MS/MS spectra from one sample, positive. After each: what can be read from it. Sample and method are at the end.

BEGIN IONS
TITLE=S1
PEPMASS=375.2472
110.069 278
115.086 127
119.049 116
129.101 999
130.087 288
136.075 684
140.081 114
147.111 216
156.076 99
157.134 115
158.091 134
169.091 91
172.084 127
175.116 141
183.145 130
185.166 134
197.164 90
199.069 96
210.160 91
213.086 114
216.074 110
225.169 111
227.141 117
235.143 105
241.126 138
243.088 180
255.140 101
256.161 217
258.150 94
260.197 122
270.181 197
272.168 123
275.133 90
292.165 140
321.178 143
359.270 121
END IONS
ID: Fragments with one fitting formula: 157.134 C8H17N2O+, 130.087 C6H12NO2+, 115.086 C5H11N2O+. RT 2.3 min.

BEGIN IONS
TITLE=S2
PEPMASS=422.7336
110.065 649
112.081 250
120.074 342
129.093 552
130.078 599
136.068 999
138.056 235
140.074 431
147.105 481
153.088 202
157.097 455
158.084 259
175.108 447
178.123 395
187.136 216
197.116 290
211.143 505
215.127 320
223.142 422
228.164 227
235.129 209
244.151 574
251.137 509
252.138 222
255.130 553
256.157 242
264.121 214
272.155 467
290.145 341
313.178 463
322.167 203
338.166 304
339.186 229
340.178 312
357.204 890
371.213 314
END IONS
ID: Not annotated. RT 2.4 min.

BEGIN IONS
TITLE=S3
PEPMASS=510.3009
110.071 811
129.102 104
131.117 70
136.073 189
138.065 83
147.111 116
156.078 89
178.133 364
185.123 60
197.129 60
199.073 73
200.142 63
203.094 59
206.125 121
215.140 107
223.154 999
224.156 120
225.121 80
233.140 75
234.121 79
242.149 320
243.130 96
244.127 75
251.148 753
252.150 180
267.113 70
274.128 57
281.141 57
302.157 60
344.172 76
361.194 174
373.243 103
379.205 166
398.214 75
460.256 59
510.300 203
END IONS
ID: Likely formula C23H39N7O6 ([M+H]+, ion C23H40N7O6+). RT 2.5 min.
Assigned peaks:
110.071 C5H8N3+
129.102 C6H13N2O+
131.117 C6H15N2O+
178.133 C10H16N3+
199.073 C9H7N6+
200.142 C14H18N+
215.140 C13H17N3+•
242.149 C11H20N3O3+
243.130 C6H19N4O6+
267.113 C16H15N2O2+
373.243 C17H33N4O5+ loss of C6H7N3O
379.205 C17H27N6O4+ loss of C6H13NO2
510.300 precursor

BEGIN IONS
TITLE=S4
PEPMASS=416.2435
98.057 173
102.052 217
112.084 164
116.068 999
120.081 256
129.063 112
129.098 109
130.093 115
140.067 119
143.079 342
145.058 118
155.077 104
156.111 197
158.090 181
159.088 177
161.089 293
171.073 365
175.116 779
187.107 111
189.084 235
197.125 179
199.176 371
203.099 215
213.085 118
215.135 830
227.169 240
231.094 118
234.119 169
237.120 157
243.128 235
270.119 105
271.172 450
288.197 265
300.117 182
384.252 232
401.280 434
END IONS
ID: Fragments with one fitting formula: 120.081 C8H10N+. RT 2.6 min.

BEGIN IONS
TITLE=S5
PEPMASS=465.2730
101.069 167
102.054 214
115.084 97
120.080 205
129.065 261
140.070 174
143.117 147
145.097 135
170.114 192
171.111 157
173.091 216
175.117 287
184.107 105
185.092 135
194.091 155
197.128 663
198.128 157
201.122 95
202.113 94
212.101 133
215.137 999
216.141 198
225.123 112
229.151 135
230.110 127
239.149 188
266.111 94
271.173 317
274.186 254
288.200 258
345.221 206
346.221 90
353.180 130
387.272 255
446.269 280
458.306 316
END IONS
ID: Fragments with one fitting formula: 129.065 C5H9N2O2+, 120.080 C8H10N+, 102.054 C4H8NO2+. RT 2.6 min.

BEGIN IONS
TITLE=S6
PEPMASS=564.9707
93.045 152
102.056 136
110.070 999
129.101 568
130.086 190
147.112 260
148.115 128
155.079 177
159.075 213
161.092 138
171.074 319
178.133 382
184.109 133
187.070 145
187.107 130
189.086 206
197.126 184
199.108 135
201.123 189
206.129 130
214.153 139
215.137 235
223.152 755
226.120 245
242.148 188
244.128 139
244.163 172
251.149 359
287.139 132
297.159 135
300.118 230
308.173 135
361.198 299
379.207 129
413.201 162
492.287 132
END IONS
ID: Fragments with one fitting formula: 147.112 C6H15N2O2+. RT 2.6 min.

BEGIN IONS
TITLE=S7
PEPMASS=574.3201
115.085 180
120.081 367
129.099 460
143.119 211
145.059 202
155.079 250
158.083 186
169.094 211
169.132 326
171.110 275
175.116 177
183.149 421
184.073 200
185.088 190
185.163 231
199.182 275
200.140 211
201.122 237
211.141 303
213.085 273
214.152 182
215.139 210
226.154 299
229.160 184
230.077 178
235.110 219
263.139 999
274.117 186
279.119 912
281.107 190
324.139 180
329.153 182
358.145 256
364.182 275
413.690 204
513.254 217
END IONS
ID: Fragments with one fitting formula: 120.081 C8H10N+, 115.085 C5H11N2O+. RT 2.8 min.

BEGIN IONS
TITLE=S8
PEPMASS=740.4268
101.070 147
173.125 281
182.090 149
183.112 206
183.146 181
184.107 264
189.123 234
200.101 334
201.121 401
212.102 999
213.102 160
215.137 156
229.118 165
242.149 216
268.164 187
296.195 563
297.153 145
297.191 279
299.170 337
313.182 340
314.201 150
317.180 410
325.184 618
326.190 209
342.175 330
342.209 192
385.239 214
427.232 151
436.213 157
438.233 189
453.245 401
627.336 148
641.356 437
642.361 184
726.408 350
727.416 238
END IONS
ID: Fragments with one fitting formula: 101.070 C4H9N2O+. RT 2.9 min.

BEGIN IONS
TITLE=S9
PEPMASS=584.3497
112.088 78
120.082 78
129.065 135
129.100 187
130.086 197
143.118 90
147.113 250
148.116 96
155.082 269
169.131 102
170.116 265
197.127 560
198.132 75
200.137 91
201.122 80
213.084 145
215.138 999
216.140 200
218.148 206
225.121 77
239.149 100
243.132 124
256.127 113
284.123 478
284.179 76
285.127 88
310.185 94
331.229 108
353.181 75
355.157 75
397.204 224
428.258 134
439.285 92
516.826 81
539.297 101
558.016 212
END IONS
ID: Fragments with one fitting formula: 130.086 C6H12NO2+. RT 2.9 min.

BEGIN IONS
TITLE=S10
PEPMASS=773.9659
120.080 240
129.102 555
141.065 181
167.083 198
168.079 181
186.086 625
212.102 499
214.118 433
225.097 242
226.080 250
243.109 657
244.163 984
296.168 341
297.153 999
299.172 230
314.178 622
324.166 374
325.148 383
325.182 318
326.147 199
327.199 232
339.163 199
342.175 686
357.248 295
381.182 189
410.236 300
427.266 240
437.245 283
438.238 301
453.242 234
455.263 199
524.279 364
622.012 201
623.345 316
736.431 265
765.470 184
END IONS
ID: Fragments with one fitting formula: 129.102 C6H13N2O+, 120.080 C8H10N+. RT 2.9 min.

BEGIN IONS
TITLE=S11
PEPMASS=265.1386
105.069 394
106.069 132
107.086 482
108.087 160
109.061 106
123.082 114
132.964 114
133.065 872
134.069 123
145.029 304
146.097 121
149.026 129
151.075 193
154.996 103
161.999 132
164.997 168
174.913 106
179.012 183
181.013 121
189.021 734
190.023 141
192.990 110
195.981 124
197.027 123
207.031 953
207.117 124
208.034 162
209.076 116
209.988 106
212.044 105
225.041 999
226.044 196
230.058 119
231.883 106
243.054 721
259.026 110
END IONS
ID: Mass differences fit C4H8 to 209.076. Fragments with one fitting formula: 107.086 C8H11+. RT 3.4 min.

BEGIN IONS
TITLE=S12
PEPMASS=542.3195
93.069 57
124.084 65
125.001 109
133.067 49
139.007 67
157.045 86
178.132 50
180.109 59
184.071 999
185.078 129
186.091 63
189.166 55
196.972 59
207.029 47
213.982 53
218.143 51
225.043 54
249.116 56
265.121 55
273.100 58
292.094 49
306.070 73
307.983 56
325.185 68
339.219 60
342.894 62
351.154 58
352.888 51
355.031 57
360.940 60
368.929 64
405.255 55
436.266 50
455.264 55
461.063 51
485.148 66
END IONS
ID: A weak lead: LPC 20:5, C28H48NO7P, [M+H]+. RT 5.2 min.
Assigned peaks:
93.069 C7H9+
186.091 C12H12NO+
265.121 C18H17O2+
306.070 C11H17NO7P+
351.154 C15H28O7P+ loss of C13H21N
405.255 C24H38O3P+ loss of C4H11NO4

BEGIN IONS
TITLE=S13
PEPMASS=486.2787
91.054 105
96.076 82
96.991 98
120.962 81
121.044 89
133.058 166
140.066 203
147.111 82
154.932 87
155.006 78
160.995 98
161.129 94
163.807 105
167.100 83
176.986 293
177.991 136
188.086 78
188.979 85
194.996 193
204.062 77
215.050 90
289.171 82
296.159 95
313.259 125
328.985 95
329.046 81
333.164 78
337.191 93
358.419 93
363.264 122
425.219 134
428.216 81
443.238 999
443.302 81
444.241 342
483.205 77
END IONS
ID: Fragments with one fitting formula: 147.111 C6H15N2O2+, 91.054 C7H7+. RT 6.4 min.

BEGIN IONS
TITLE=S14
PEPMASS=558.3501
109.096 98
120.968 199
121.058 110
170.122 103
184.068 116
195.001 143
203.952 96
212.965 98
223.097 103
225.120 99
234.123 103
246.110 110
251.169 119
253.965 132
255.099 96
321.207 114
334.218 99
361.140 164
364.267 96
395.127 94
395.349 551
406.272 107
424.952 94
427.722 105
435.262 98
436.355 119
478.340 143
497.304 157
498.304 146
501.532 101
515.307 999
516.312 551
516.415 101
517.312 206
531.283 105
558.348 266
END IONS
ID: Probably LPE 22:1, C27H54NO7P, as [M+Na]+. RT 7.8 min.
Assigned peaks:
120.968 C2H2O4P+
195.001 C3H9NaO6P+
223.097 C12H15O4+
435.262 C25H40O4P+ loss of C2H14NNaO3
436.355 C23H51NO4P+ loss of C4H3NaO3
478.340 C26H50NNaO3P+ loss of CH4O4
515.307 C25H49NaO7P+ loss of C2H5N
558.348 precursor

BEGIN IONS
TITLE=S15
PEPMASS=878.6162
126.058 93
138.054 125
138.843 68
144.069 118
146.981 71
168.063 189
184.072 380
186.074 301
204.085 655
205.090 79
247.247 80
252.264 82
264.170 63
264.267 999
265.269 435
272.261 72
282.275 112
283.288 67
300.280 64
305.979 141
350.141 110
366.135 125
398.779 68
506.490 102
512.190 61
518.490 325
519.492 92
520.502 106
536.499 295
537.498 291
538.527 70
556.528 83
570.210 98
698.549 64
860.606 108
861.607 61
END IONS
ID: Mass differences fit H2O to 860.606. RT 8.9 min.

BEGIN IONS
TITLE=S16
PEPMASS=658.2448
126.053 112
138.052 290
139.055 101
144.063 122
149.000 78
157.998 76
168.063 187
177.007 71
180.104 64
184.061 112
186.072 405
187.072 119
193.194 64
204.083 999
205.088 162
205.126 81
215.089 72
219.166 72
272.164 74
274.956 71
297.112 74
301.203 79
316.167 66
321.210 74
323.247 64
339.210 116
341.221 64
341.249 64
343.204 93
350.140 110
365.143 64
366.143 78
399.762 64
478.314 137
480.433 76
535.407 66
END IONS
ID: Tentative formulas, best first: C28H45NNaO13S+, score 0.09. RT 9.1 min.

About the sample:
Organism: Homo sapiens
Mass spectrometer: maXis
Study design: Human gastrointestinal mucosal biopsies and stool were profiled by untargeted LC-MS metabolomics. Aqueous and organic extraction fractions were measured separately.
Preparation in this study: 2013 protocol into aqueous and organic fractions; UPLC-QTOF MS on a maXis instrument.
Method: organic extract, maXis
Material: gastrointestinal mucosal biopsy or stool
Title: Human dataset
